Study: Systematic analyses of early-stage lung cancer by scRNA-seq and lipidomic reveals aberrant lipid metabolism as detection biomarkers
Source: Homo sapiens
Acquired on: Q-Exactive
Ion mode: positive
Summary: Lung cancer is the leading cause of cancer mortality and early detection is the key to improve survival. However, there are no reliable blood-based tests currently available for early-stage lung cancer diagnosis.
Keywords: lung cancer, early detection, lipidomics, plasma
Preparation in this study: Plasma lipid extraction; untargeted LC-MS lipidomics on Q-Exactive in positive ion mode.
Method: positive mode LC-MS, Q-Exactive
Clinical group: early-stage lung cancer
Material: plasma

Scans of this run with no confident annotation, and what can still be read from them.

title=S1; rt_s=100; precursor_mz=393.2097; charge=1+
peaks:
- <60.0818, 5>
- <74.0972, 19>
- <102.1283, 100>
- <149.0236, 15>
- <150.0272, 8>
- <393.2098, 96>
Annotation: The ion is C16H34NaO9+. Another ion of the same compound would help confirm this. Some main peaks are unassigned, so the spectrum may be mixed.

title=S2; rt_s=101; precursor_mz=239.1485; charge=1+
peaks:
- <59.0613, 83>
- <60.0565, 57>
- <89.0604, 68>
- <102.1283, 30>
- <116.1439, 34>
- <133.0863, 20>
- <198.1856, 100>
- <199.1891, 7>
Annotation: Tentative composition C10H23O6+. Some main peaks are unassigned, so the spectrum may be mixed.

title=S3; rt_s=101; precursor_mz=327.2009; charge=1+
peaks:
- <59.0501, 19> [C3H7O+]
- <59.0612, 19>
- <60.0565, 15>
- <87.0447, 5> [C4H7O2+]
- <88.1127, 8>
- <89.0604, 100> [C4H9O2+]
- <98.9849, 6>
- <114.0662, 5>
- <117.0551, 54> [C5H9O3+]
- <133.0863, 64> [C6H13O3+ (C8H18O5 lost)]
- <177.1120, 20> [C8H17O4+ (C6H14O4 lost)]
- <202.9400, 5>
- <221.0770, 4>
- <311.1708, 20> [C13H27O8+ (CH4 lost)]
- <327.2021, 19> [C14H31O8+ (precursor)]
Annotation: [M+H]+ of C14H30O8; best candidate, uncertain: heptaethylene glycol, OCCOCCOCCOCCOCCOCCOCCO.
Structure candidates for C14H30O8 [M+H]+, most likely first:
  67% heptaethylene glycol, OCCOCCOCCOCCOCCOCCOCCO
  33% none of these

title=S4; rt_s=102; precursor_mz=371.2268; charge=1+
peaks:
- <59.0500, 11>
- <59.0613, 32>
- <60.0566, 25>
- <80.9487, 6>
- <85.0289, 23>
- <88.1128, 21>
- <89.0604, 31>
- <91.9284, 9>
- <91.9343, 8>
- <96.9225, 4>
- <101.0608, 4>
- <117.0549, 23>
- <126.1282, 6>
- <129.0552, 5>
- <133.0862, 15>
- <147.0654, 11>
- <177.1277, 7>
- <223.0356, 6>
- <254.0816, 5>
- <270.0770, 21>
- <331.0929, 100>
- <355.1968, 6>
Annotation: The ion is C16H35O9+. This scan alone may not settle the call. Some main peaks are unassigned, so the spectrum may be mixed.

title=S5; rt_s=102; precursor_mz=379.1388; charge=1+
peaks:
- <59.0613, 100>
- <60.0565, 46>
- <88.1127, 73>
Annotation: Fragments with one fitting formula: 88.1127 C5H14N+, 59.0613 C2H7N2+. Formula: undetermined. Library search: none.

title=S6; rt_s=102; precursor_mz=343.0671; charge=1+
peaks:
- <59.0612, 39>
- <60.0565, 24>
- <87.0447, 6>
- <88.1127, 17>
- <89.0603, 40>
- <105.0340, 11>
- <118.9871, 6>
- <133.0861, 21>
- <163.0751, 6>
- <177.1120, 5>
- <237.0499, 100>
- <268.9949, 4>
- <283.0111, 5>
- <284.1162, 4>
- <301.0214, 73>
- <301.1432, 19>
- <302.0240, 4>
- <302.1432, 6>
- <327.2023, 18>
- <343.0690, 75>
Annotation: Mass differences fit C3H6 to 301.0214. Fragments with one fitting formula: 89.0603 C4H9O2+, 88.1127 C5H14N+, 87.0447 C4H7O2+, 59.0612 C2H7N2+. Candidate ion formulas, none certain: C11H17N2NaO7P+ (score 0.22, explains 78%). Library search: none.

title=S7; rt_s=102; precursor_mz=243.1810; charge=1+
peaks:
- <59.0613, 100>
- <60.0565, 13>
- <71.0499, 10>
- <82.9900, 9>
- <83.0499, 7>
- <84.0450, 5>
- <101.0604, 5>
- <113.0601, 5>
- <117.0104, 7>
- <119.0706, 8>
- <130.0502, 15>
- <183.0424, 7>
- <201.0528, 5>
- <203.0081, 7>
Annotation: Fragments with one fitting formula: 84.0450 C4H6NO+, 59.0613 C2H7N2+. Candidate ion formulas, none certain: C11H23N4O2+ (score 0.14, explains 68%). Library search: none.

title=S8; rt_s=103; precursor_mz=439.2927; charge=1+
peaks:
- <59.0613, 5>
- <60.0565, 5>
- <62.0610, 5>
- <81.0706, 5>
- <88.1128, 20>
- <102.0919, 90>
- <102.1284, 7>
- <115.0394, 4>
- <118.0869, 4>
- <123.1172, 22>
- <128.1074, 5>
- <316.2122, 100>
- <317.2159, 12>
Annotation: Fragments with one fitting formula: 123.1172 C9H15+, 102.1284 C6H16N+, 88.1128 C5H14N+, 62.0610 C2H8NO+, 59.0613 C2H7N2+. Formula: undetermined. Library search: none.

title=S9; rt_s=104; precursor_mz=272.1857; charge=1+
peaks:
- <58.0660, 64> [C3H8N+]
- <59.0612, 13>
- <60.0565, 9>
- <81.0707, 11> [C6H9+ (C8H17NO4 lost)]
- <84.0451, 14> [C4H6NO+ (C10H20O3 lost)]
- <84.0814, 6> [C5H10N+ (C9H16O4 lost)]
- <85.0292, 9> [C4H5O2+ (C10H21NO2 lost)]
- <88.1127, 100> [C5H14N+ (C9H12O4 lost)]
- <96.9223, 6>
- <97.1020, 5> [C7H13+ (C7H13NO4 lost)]
- <111.0445, 15> [C6H7O2+ (C8H19NO2 lost)]
- <115.0395, 4> [C5H7O3+ (C9H19NO lost)]
- <123.1172, 20> [C9H15+ (C5H11NO4 lost)]
- <125.0961, 7> [C8H13O+ (C6H13NO3 lost)]
- <129.0664, 7>
- <130.0502, 31> [C5H8NO3+ (C9H18O lost)]
- <140.1440, 8> [C9H18N+ (C5H8O4 lost)]
- <147.0769, 11>
- <167.1070, 9> [C10H15O2+ (C4H11NO2 lost)]
- <255.1234, 4>
- <272.1860, 68> [C14H26NO4+ (precursor)]
Annotation: C14H26NO4+; most likely C14H25NO4 as [M+H]+. No structure assigned.
Structure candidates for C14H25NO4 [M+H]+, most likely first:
  28% CC1(C)CC(OC(=O)CCCC(=O)O)CC(C)(C)N1
  20% COC(=O)CCC(=O)OC1CC(C)(C)NC(C)(C)C1
  52% none of these

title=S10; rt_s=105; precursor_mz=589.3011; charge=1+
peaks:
- <164.0707, 7> [C9H10NO2+]
- <343.1655, 100>
- <344.1689, 15>
- <464.2180, 4> [C26H30N3O5+ (C7H11NO lost)]
- <589.3025, 33> [C33H41N4O6+ (precursor)]
Annotation: [M+H]+ of C33H40N4O6; best candidate, uncertain: C=CC1=C(C)C(CC2=NC(=Cc3[nH]c(CC4NC(=O)C(C)=C4CC)c(C)c3CCC(=O)O)C(CCC(=O)O)=C2C)NC1=O. Likely class: Tetrapyrroles and derivatives.
Structure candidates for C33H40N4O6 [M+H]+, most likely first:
  63% C=CC1=C(C)C(CC2=NC(=Cc3[nH]c(CC4NC(=O)C(C)=C4CC)c(C)c3CCC(=O)O)C(CCC(=O)O)=C2C)NC1=O
  37% none of these

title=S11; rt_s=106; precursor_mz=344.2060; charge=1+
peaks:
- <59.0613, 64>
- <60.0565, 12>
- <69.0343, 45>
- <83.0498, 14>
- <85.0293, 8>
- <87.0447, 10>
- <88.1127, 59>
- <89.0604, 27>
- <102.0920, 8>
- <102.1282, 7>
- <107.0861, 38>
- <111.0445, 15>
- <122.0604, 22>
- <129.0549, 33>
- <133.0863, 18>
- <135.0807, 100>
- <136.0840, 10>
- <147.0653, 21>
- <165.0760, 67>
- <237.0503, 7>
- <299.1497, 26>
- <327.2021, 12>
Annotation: Mass differences fit C2H7N to 299.1497. Fragments with one fitting formula: 107.0861 C8H11+, 102.1282 C6H16N+, 89.0604 C4H9O2+, 88.1127 C5H14N+, 87.0447 C4H7O2+, 85.0293 C4H5O2+, 59.0613 C2H7N2+. Formula: undetermined. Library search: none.

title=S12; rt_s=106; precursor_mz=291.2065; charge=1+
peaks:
- <83.0498, 4> [C5H7O+]
- <97.0055, 7>
- <98.0969, 5> [C6H12N+ (C11H15NO2 lost)]
- <126.1280, 100> [C8H16N+ (C9H11NO2 lost)]
- <127.1315, 5>
- <142.1229, 62> [C8H16NO+ (C9H11NO lost)]
- <159.0810, 4> [C11H11O+ (C6H16N2O lost)]
- <291.2070, 50> [C17H27N2O2+ (precursor)]
Annotation: C17H27N2O2+; most likely C17H26N2O2 as [M+H]+. No structure assigned.
Structure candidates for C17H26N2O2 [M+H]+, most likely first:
  9% 3-Hydroxy Ropivacaine, CCCN1CCCCC1C(=O)Nc1c(C)ccc(O)c1C
  4% CCC[N+]1([O-])CCCCC1C(=O)Nc1c(C)cccc1C (in silico)
  87% none of these

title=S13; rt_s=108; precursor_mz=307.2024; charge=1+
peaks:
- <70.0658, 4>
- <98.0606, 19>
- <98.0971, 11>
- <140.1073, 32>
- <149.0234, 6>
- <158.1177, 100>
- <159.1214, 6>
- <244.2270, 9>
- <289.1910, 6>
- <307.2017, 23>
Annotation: Tentative composition C20H28NaO+. Another ion of the same compound would help confirm this. Some main peaks are unassigned, so the spectrum may be mixed.

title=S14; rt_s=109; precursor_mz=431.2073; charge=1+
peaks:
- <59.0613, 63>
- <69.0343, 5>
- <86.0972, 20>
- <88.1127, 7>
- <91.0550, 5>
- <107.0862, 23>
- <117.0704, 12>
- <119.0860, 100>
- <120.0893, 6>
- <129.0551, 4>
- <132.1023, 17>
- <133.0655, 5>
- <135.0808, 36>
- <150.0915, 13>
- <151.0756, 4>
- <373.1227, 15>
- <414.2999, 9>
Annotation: Fragments with one fitting formula: 119.0860 C9H11+, 117.0704 C9H9+, 107.0862 C8H11+, 91.0550 C7H7+, 88.1127 C5H14N+, 86.0972 C5H12N+, 59.0613 C2H7N2+. Candidate ion formulas, none certain: C25H27N4O3+ (score 0.22, explains 88%). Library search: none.

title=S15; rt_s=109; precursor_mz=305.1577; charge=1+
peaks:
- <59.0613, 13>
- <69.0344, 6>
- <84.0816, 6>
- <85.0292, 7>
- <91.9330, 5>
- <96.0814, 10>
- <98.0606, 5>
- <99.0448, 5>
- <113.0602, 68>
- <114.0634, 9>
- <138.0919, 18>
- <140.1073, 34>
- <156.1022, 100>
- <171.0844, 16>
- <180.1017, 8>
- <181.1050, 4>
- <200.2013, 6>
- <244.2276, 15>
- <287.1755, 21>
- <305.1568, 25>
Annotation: The ion is C12H26NaO7+. Another ion of the same compound would help confirm this. Some main peaks are unassigned, so the spectrum may be mixed.
